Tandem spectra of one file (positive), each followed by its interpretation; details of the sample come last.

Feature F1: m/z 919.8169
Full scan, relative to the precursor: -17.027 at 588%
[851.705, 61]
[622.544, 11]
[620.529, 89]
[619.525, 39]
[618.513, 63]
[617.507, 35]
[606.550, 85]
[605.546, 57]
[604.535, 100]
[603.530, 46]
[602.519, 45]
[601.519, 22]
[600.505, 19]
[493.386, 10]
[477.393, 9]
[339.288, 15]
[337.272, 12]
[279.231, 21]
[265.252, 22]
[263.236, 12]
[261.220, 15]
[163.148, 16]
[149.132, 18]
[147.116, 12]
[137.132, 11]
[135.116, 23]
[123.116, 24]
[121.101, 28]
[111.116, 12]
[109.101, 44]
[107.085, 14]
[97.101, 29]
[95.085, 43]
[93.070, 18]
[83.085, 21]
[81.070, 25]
Best ion formula, uncertain: C57H108NO7+. tR 886 s. Energy setting: 27.

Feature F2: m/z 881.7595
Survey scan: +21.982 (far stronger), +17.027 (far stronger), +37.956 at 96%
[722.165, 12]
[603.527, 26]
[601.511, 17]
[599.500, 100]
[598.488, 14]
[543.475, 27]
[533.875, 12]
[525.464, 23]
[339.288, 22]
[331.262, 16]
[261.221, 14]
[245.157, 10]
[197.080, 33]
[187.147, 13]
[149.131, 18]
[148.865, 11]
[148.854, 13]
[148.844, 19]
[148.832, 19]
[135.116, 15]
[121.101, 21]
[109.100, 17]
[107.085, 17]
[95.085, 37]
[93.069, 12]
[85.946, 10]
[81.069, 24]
Likely formula C57H100O6 ([M+H]+, ion C57H101O6+). Confidence 0.76. tR 886 s. Energy setting: 27.
Annotated peaks: 81.069 C6H9+; 93.069 C7H9+; 95.085 C7H11+; 107.085 C8H11+; 109.100 C8H13+; 121.101 C9H13+; 135.116 C10H15+; 149.131 C11H17+; 187.147 C14H19+; 197.080 C10H13O4+; 261.221 C18H29O+; 331.262 C22H35O2+; 339.288 C21H39O3+; 525.464 C36H61O2+; 543.475 C36H63O3+; 599.500 C39H67O4+; 601.511 C39H69O4+; 603.527 C39H71O4+

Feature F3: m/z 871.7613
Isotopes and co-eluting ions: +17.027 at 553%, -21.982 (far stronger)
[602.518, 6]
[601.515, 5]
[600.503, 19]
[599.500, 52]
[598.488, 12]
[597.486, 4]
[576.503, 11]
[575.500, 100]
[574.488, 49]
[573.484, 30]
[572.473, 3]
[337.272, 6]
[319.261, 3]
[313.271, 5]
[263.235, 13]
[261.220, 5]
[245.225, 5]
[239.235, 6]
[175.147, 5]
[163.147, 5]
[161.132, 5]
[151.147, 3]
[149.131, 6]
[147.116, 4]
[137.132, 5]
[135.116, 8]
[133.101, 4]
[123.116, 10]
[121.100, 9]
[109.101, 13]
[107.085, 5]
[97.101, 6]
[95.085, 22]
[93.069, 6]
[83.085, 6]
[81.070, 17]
Best ion formula, uncertain: C55H100NO6+. tR 887 s. Energy setting: 27.

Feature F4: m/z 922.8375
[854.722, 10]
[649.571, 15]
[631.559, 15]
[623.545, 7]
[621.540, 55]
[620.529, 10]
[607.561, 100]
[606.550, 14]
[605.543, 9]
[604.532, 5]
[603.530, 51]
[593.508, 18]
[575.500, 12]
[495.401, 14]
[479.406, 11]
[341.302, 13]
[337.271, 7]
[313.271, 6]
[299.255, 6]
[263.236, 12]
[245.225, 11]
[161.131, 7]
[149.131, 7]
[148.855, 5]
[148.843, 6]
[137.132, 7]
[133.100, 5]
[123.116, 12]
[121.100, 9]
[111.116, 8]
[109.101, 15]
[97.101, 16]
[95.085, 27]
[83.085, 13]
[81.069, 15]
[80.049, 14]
Best ion formula, uncertain: C57H110NO7+. tR 888 s. Energy setting: 27.

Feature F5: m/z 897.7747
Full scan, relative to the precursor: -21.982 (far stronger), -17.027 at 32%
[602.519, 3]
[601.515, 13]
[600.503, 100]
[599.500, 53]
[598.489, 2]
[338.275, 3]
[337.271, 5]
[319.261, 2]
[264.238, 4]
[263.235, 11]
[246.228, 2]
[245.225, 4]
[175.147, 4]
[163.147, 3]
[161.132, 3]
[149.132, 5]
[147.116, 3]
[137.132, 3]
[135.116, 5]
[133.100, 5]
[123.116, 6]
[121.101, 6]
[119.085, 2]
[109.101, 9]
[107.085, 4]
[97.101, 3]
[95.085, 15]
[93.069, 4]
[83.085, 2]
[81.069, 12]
Best ion formula, uncertain: C57H102NO6+. tR 888 s. Energy setting: 27.

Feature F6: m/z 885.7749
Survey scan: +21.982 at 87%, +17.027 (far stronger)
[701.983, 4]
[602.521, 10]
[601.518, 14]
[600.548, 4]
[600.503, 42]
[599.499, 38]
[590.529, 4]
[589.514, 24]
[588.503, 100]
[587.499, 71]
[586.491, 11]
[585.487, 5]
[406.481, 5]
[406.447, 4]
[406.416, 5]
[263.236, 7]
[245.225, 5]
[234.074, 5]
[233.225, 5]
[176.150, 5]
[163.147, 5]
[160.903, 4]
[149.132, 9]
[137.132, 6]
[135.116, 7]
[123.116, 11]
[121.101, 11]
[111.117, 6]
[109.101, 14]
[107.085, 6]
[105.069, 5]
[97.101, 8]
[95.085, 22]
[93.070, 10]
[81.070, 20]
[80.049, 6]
Best ion formula, uncertain: C56H102NO6+. tR 889 s. Energy setting: 27.

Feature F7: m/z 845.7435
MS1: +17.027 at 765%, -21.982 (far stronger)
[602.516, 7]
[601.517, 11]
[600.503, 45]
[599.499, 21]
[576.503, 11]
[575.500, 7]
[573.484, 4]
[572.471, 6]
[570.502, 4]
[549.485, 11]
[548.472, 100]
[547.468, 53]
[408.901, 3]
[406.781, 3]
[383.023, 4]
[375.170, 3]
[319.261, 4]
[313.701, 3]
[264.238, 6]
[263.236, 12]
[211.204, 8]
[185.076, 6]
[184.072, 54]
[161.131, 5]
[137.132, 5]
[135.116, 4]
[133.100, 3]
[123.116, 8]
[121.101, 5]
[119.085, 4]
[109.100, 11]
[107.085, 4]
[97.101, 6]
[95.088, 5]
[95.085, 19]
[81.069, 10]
Low-mass fragments fit 123.116 C9H15+, 109.100 C8H13+, 97.101 C7H13+, 95.085 C7H11+, 81.069 C6H9+. Formula: undetermined. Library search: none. tR 889 s. Energy setting: 27.

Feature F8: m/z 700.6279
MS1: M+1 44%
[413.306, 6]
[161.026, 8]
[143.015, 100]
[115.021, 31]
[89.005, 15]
Best ion formula, uncertain: C42H86NO4S+. Another ion of the same compound would help confirm this. Confidence 0.63. tR 891 s. Energy setting: 27.
Annotated peaks: 89.005 C3H5OS+; 115.021 C5H7OS+; 143.015 C6H7O2S+; 161.026 C6H9O3S+

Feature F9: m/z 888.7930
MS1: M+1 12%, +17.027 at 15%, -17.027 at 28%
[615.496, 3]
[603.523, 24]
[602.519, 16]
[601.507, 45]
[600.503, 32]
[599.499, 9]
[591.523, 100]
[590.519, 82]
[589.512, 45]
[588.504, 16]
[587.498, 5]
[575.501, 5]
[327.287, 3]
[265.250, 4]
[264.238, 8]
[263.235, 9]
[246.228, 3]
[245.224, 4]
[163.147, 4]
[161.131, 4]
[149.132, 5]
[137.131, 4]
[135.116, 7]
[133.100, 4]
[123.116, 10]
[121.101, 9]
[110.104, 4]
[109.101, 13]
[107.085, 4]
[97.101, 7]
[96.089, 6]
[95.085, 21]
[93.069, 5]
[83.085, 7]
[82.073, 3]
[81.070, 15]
Composition C56H106NO6+; not identified further. This scan alone may not settle the call. Confidence 0.94. tR 891 s. Energy setting: 27.
Annotated peaks: 81.070 C6H9+; 83.085 C6H11+; 93.069 C7H9+; 95.085 C7H11+; 97.101 C7H13+; 109.101 C8H13+; 121.101 C9H13+; 123.116 C9H15+; 133.100 C10H13+; 135.116 C10H15+; 149.132 C11H17+; 161.131 C12H17+; 263.235 C18H31O+; 575.501 C37H67O4+; 587.498 C38H67O4+; 589.512 C38H69O4+

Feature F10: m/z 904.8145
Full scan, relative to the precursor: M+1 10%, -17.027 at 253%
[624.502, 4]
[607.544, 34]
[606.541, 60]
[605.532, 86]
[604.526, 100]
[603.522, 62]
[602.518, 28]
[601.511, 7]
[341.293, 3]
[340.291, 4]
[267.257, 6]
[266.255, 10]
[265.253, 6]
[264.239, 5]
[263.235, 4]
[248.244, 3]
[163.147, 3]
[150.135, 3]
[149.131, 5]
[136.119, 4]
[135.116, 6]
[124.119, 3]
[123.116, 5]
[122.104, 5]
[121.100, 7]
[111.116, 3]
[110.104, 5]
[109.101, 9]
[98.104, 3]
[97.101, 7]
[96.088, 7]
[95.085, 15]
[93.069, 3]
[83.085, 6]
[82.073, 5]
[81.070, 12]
Best ion formula, uncertain: C57H108NO6+. What was isolated is the M+2 isotope of that ion. Confidence 0.80. tR 891 s. Energy setting: 27.

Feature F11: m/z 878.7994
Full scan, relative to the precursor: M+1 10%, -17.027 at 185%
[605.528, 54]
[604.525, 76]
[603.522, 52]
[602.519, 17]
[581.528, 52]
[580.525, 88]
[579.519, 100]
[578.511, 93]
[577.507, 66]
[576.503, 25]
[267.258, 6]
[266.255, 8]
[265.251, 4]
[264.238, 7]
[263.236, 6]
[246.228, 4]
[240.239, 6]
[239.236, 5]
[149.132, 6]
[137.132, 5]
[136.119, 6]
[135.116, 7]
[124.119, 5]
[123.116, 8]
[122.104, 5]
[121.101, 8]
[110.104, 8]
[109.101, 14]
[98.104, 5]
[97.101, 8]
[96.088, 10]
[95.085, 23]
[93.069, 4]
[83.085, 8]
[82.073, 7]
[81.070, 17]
Low-mass fragments fit 149.132 C11H17+, 135.116 C10H15+, 123.116 C9H15+, 121.101 C9H13+, 109.101 C8H13+, 97.101 C7H13+, 95.085 C7H11+, 83.085 C6H11+, 81.070 C6H9+. Formula: undetermined. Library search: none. tR 891 s. Energy setting: 27.

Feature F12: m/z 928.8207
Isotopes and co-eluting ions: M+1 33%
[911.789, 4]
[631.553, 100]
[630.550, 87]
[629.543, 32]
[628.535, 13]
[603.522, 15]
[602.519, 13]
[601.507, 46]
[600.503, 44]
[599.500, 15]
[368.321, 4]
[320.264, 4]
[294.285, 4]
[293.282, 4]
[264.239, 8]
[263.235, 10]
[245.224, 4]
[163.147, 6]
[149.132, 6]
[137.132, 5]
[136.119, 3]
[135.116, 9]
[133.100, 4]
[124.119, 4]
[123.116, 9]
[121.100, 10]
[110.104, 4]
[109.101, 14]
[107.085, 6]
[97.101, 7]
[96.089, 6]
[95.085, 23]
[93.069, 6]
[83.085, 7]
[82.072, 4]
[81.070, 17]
Best ion formula, uncertain: C59H108NO6+. What was isolated is the M+2 isotope of that ion. Confidence 0.80. tR 892 s. Energy setting: 27.

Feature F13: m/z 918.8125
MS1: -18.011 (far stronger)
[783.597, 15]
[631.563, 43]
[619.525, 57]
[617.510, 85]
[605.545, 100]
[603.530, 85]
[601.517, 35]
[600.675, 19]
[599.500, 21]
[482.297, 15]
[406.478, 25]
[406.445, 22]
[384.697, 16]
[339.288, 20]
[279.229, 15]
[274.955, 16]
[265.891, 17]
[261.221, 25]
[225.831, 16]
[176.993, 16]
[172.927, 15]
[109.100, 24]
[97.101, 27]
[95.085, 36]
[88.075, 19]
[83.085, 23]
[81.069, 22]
Best ion formula, uncertain: C57H108NO7+. tR 892 s. Energy setting: 27.
Annotated peaks: 81.069 C6H9+; 83.085 C6H11+; 95.085 C7H11+; 97.101 C7H13+; 109.100 C8H13+; 261.221 C18H29O+; 279.229 C18H31O2+; 339.288 C21H39O3+; 601.517 C39H69O4+; 603.530 C39H71O4+; 605.545 C39H73O4+; 617.510 C39H69O5+; 619.525 C39H71O5+; 631.563 C41H75O4+

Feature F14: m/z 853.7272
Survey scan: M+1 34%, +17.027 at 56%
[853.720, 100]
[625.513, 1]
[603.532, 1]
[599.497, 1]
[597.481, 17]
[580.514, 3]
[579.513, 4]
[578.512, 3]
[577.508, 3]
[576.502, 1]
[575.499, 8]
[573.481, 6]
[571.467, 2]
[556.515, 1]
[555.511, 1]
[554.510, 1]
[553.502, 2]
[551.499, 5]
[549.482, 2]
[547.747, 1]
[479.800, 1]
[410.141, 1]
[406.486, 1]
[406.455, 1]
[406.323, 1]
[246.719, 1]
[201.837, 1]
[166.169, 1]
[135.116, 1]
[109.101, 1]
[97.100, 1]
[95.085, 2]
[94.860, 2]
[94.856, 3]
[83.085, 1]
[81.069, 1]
Likely formula C53H98O6 ([M+Na]+, ion C53H98NaO6+). Confidence 0.87. tR 892 s. Energy setting: 27.
Annotated peaks: 81.069 C6H9+; 83.085 C6H11+; 95.085 C7H11+; 97.100 C7H13+; 109.101 C8H13+; 579.513 C38H68NaO2+; 597.481 C37H66NaO4+; 625.513 C39H70NaO4+; 853.720 C53H98NaO6+ (precursor)

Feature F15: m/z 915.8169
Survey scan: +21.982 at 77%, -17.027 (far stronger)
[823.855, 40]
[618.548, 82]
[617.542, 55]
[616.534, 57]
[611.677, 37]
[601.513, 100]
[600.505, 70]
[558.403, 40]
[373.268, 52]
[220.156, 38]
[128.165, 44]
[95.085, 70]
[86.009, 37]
Best ion formula, uncertain: C57H107N2O6+. Another ion of the same compound would help confirm this. Confidence 0.62. tR 893 s. Energy setting: 27.
Annotated peaks: 95.085 C7H11+; 373.268 C19H37N2O5+

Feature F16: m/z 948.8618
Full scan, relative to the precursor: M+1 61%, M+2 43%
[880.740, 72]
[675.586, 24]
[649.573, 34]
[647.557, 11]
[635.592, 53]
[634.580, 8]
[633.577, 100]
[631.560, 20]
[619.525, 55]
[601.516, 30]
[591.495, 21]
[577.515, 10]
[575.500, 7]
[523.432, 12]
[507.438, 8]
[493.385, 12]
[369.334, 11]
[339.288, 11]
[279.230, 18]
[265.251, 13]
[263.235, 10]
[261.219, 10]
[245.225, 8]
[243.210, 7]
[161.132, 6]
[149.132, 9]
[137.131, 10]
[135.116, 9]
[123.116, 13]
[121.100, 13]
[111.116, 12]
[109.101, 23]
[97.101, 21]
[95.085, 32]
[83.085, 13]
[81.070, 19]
Likely formula C59H110O7 ([M+NH4]+, ion C59H114NO7+). Confidence 0.91. tR 893 s. Energy setting: 27.
Annotated peaks: 81.070 C6H9+; 83.085 C6H11+; 95.085 C7H11+; 97.101 C7H13+; 109.101 C8H13+; 111.116 C8H15+; 121.100 C9H13+; 123.116 C9H15+; 135.116 C10H15+; 137.131 C10H17+; 149.132 C11H17+; 161.132 C12H17+; 243.210 C18H27+; 245.225 C18H29+; 261.219 C18H29O+; 263.235 C18H31O+; 265.251 C18H33O+; 279.230 C18H31O2+; 339.288 C21H39O3+; 369.334 C23H45O3+; 493.385 C30H53O5+; 507.438 C32H59O4+; 523.432 C32H59O5+; 575.500 C37H67O4+; 577.515 C37H69O4+; 591.495 C37H67O5+; 619.525 C39H71O5+; 631.560 C41H75O4+; 633.577 C41H77O4+; 635.592 C41H79O4+; 647.557 C41H75O5+; 649.573 C41H77O5+; 675.586 C43H79O5+

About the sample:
Sample origin: Helicoverpa armigera
Acquired on: Thermo Fusion Tribrid Orbitrap
This injection: time: mid response (12-24 h); medium: artificial diet; material: whole larvae; method: positive mode; treatment: artificial diet with rCanPI-7 protease inhibitor; sample source: Mid
Study: Metabolic and Lipidomic Trade-offs in Helicoverpa armigera: Dynamics Under Plant Protease Inhibitor-Induced Stress
